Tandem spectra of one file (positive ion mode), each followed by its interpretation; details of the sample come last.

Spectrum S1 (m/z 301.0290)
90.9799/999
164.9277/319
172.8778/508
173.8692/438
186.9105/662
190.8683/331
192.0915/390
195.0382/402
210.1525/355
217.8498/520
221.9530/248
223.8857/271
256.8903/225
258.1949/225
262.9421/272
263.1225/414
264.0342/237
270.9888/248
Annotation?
Likely inorganic or metal-containing ion. It comes off at 26 s.

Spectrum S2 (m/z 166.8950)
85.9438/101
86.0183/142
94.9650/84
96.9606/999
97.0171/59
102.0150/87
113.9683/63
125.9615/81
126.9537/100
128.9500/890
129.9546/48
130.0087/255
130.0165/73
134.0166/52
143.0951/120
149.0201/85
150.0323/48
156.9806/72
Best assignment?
Likely inorganic or metal-containing ion. It comes off at 28 s.

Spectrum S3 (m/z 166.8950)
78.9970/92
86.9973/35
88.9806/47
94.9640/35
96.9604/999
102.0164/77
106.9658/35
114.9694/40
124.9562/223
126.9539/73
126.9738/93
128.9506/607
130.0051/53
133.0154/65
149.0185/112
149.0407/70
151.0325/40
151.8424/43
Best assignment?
Likely inorganic or metal-containing ion. It comes off at 29 s.

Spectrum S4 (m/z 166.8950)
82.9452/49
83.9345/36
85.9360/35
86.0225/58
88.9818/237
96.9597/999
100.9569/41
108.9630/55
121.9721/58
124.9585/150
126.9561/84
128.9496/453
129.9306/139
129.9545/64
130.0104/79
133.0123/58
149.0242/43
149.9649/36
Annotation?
Likely inorganic or metal-containing ion. It comes off at 29 s.

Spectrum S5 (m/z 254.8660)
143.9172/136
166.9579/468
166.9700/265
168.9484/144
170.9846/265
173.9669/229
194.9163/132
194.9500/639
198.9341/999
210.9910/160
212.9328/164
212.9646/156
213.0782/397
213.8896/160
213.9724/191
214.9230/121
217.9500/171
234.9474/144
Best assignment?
Best ion formula, uncertain: C5HBrN2NaS2+. Much of the strong signal is not assigned to this ion. It comes off at 29 s.

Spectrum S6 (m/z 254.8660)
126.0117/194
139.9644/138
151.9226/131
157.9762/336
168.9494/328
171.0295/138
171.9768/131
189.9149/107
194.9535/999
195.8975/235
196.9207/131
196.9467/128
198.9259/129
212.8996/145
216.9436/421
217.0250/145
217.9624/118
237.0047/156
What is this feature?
Likely inorganic or metal-containing ion. It comes off at 29 s.

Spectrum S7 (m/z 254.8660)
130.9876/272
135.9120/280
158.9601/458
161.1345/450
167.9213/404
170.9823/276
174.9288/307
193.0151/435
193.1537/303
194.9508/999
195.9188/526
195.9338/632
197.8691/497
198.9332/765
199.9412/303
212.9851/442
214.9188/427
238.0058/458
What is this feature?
Best ion formula, uncertain: C5HBrN2NaS2+. Much of the strong signal is not assigned to this ion. It comes off at 29 s.

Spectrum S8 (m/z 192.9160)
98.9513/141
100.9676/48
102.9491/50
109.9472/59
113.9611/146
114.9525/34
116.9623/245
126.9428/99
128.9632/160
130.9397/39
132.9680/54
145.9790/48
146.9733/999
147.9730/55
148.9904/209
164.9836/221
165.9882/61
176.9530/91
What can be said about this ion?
Likely inorganic or metal-containing ion. It comes off at 31 s.

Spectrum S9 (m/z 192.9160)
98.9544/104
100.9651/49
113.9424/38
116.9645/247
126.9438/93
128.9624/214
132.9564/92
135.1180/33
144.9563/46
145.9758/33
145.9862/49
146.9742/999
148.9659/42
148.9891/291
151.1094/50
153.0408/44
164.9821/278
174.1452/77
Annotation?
Likely inorganic or metal-containing ion. It comes off at 32 s.

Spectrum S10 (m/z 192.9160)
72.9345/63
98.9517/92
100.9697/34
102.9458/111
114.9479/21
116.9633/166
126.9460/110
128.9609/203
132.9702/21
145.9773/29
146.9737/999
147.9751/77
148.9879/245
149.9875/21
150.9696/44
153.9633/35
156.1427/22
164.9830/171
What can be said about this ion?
Likely inorganic or metal-containing ion. It comes off at 32 s.

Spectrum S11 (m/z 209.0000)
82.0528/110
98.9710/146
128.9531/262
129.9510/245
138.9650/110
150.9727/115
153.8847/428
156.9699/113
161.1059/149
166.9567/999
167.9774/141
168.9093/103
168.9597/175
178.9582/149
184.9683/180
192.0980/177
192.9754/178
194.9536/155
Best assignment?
Likely inorganic or metal-containing ion. It comes off at 35 s.

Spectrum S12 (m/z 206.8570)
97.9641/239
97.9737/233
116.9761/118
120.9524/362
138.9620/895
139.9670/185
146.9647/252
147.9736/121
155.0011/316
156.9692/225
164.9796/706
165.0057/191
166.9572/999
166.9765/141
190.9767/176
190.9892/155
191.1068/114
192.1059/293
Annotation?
Likely inorganic or metal-containing ion. It comes off at 36 s.

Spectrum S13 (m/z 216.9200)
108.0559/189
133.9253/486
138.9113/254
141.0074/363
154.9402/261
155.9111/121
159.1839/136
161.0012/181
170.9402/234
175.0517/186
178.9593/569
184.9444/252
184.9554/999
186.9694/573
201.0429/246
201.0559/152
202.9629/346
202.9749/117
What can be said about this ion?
Likely inorganic or metal-containing ion. It comes off at 36 s.

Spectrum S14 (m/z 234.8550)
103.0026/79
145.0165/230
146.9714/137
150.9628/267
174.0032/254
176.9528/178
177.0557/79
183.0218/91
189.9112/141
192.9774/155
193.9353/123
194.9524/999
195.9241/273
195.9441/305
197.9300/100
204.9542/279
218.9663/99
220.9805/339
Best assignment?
Likely inorganic or metal-containing ion. It comes off at 37 s.

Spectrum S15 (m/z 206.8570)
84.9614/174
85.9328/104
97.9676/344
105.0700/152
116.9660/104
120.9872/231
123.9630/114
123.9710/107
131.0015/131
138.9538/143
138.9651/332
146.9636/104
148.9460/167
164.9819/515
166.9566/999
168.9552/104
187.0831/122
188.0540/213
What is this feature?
Likely inorganic or metal-containing ion. It comes off at 37 s.

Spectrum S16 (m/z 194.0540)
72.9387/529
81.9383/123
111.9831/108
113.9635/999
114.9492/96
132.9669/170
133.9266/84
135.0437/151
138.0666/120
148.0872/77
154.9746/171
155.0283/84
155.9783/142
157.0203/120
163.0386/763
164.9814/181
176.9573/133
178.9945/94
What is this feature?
Unassigned. It comes off at 37 s.

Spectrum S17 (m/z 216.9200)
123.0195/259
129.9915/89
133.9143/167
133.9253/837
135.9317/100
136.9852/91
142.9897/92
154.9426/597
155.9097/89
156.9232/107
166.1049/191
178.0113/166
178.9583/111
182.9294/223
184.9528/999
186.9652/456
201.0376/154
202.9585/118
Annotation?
Likely inorganic or metal-containing ion. It comes off at 37 s.

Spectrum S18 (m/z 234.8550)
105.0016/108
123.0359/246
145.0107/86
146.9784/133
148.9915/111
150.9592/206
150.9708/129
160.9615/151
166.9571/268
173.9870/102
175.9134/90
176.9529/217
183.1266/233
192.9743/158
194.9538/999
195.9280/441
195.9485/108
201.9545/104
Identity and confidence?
Likely inorganic or metal-containing ion. It comes off at 37 s.

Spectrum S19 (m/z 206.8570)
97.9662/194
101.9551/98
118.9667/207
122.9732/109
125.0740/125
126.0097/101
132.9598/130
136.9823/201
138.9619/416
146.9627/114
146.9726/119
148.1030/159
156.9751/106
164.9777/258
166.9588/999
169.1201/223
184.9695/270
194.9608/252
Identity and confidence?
Likely inorganic or metal-containing ion. It comes off at 38 s.

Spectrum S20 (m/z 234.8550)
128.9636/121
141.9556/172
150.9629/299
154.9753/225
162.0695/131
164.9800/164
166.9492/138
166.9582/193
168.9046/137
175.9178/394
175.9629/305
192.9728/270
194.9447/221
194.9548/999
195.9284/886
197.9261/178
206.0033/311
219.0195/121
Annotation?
Likely inorganic or metal-containing ion. It comes off at 38 s.

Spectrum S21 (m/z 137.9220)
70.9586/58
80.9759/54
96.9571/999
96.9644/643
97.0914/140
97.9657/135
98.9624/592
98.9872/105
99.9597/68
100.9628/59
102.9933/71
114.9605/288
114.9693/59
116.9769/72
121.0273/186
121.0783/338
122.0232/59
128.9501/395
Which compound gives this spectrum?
Likely inorganic or metal-containing ion. It comes off at 39 s.

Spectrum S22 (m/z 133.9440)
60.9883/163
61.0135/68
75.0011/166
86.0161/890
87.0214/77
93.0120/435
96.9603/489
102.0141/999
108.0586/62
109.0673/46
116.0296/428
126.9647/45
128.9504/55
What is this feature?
Likely inorganic or metal-containing ion. This scan alone may not settle the call. It comes off at 39 s.

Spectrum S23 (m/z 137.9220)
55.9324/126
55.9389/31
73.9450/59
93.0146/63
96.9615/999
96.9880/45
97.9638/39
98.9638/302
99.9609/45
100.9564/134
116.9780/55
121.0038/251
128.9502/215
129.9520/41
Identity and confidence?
Likely inorganic or metal-containing ion. It comes off at 39 s.

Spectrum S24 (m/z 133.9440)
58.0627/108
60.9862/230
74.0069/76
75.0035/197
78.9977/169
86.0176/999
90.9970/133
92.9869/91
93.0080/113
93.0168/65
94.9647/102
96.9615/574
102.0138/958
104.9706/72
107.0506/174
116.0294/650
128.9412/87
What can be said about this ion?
Likely inorganic or metal-containing ion. This scan alone may not settle the call. It comes off at 39 s.

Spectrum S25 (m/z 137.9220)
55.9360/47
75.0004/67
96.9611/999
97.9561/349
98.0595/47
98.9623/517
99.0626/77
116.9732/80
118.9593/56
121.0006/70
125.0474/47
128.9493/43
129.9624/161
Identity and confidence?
Likely inorganic or metal-containing ion. It comes off at 40 s.

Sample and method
Source given for the study: Lecanicillium psalliotae
Instrument: Xevo TQ MS
Run details: strain: H35
Project: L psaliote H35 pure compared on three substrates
